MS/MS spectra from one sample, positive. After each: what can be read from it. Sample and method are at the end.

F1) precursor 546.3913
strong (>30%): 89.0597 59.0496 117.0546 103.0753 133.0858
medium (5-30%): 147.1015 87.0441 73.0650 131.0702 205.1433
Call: Candidate ion formulas, none certain: C27H58NNaO6P+ (score 0.09, explains 86%). Fragments with one fitting formula: 147.1015 C7H15O3+, 133.0858 C6H13O3+, 131.0702 C6H11O3+, 117.0546 C5H9O3+, 103.0753 C5H11O2+, 89.0597 C4H9O2+, 87.0441 C4H7O2+, 73.0650 C4H9O+, 59.0496 C3H7O+. Possible markers: 133.0858 (polyethylene glycol unit), 89.0597 (polyethylene glycol unit). Eluted at 229 s.

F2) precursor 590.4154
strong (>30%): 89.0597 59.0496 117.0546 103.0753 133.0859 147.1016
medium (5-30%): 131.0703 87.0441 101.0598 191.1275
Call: Fragments with one fitting formula: 147.1016 C7H15O3+, 133.0859 C6H13O3+, 131.0703 C6H11O3+, 117.0546 C5H9O3+, 103.0753 C5H11O2+, 101.0598 C5H9O2+, 89.0597 C4H9O2+, 87.0441 C4H7O2+, 59.0496 C3H7O+. Possible markers: 133.0859 (polyethylene glycol unit), 89.0597 (polyethylene glycol unit). Eluted at 232 s.

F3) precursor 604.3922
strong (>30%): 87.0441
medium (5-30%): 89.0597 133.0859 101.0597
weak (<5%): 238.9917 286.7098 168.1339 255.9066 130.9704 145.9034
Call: Fragments with one fitting formula: 133.0859 C6H13O3+, 101.0597 C5H9O2+, 89.0597 C4H9O2+, 87.0441 C4H7O2+. Eluted at 236 s.

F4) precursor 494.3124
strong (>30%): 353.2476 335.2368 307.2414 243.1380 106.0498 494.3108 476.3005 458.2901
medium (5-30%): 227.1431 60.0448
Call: Ion C27H44NO7+, likely [M+H]+ of C27H43NO7; structure open. Likely class: Steroids and steroid derivatives. (p = 0.81). Eluted at 242 s.
Candidates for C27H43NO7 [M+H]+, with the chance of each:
CC(CCC(=O)NC(CO)C(=O)O)C1CCC2C3C(O)CC4CC(O)CCC4(C)C3CC(=O)C12C (in silico) (11%)
none of these (89%)
Peaks:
494.3108 C27H44NO7+ precursor
476.3005 C27H42NO6+ loss of H2O
458.2901 C27H40NO5+ loss of 2 H2O
353.2476 C24H33O2+
335.2368 C24H31O+
243.1380 C16H19O2+
227.1431 C16H19O+
106.0498 C3H8NO3+
60.0448 C2H6NO+

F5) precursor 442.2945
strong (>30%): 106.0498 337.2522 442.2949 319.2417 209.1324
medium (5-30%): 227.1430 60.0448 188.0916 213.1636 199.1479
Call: Ion C27H40NO4+, likely [M+H-2H2O]+ of C27H43NO6; structure open. (p = 0.87). Eluted at 261 s.
Candidates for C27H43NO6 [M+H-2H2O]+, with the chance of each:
CC(CCC(=O)NC(CO)C(=O)O)C1CCC2=C3CCC4CC(O)CCC4(C)C3CC(O)C21C (in silico) (15%)
none of these (85%)
Peaks:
442.2949 C27H40NO4+ precursor
337.2522 C24H33O+
319.2417 C24H31+
227.1430 C16H19O+
213.1636 C16H21+
209.1324 C16H17+
199.1479 C15H19+
188.0916 C8H14NO4+
106.0498 C3H8NO3+
60.0448 C2H6NO+

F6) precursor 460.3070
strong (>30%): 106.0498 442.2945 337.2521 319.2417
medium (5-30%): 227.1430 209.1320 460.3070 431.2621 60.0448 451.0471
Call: Ion C27H42NO5+, likely [M+H]+ of C27H41NO5; structure open. Likely class: Steroids and steroid derivatives. (p = 0.76). Eluted at 268 s.
Peaks:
460.3070 C27H42NO5+ precursor
442.2945 C27H40NO4+ loss of H2O
337.2521 C24H33O+
319.2417 C24H31+
227.1430 C16H19O+
209.1320 C16H17+
106.0498 C3H8NO3+
60.0448 C2H6NO+

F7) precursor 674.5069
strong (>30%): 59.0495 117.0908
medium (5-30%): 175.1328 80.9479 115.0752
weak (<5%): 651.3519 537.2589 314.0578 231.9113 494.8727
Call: Fragments with one fitting formula: 117.0908 C6H13O2+, 115.0752 C6H11O2+, 59.0495 C3H7O+. Eluted at 336 s.

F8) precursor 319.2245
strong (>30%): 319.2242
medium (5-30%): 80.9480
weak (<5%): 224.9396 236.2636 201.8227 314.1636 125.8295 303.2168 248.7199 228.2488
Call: Best ion formula, uncertain: C18H32NaO3+. Another ion of the same compound would help confirm this. Eluted at 374 s.

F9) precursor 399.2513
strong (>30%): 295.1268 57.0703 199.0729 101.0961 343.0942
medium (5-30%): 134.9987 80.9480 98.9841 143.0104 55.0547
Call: Best ion formula, uncertain: C18H40O7P+. Likely class: Organic phosphoric acids and derivatives. (p = 0.88). Eluted at 404 s.
Peaks:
199.0729 C6H16O5P+
143.0104 C2H8O5P+
101.0961 C6H13O+
98.9841 H4O4P+
57.0703 C4H9+
55.0547 C4H7+

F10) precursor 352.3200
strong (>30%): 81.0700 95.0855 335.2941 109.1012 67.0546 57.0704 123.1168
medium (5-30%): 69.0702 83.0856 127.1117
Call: Ion C22H42NO2+, likely [M+NH4]+ of C22H38O2; structure open. Likely class: Fatty Acyls. (p = 0.90). Eluted at 450 s.
Peaks:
335.2941 C22H39O2+ loss of NH3
127.1117 C8H15O+
123.1168 C9H15+
109.1012 C8H13+
95.0855 C7H11+
83.0856 C6H11+
81.0700 C6H9+
69.0702 C5H9+
67.0546 C5H7+
57.0704 C4H9+

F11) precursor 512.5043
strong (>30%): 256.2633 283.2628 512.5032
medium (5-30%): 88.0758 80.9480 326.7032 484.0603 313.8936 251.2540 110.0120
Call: Candidate ion formulas, none certain: C32H66NO3+ (score 0.30, explains 37%). Fragments with one fitting formula: 88.0758 C4H10NO+. Eluted at 534 s.

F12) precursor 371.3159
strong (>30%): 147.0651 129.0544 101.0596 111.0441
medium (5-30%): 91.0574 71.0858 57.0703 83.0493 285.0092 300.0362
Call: Likely Di(2-ethylhexyl) adipate, CCCCC(CC)COC(=O)CCCCC(=O)OCC(CC)CCCC (C22H42O4, [M+H]+). Likely class: Fatty Acyls. (p = 0.85). Eluted at 539 s.
Candidates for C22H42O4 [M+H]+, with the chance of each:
Di(2-ethylhexyl) adipate, CCCCC(CC)COC(=O)CCCCC(=O)OCC(CC)CCCC (85%)
none of these (15%)
Peaks:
147.0651 C6H11O4+
129.0544 C6H9O3+
111.0441 C6H7O2+
101.0596 C5H9O2+
83.0493 C5H7O+
71.0858 C5H11+
57.0703 C4H9+ (piece *CCCC)

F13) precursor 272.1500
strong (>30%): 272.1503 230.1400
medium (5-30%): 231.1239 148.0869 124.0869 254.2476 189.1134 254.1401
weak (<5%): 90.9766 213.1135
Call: Best ion formula, uncertain: C13H22NO5+. This spectrum alone may not be enough to confirm it. Eluted at 709 s.

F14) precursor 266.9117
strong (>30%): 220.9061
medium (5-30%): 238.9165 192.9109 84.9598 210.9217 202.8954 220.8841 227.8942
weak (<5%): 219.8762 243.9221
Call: Best ion formula, uncertain: C4H5BrNaO7+. A better scan would help confirm this. (p = 0.78). Eluted at 720 s.
Peaks:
238.9165 C3H5BrNaO6+ loss of CO
220.9061 C3H3BrNaO5+ loss of CH2O2
210.9217 C2H5BrNaO5+ loss of C2O2
202.8954 C3HBrNaO4+ loss of CH2O2 + H2O
192.9109 C2H3BrNaO4+ loss of C2H2O3

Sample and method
MS platform: Q Exactive
Run type: standard
Material: cholic acid conjugated with Ser
Method: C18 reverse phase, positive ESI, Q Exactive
Project: ONR Primary Bile acids
Tags: GNPS, Metabolomics, Bile acids
MassIVE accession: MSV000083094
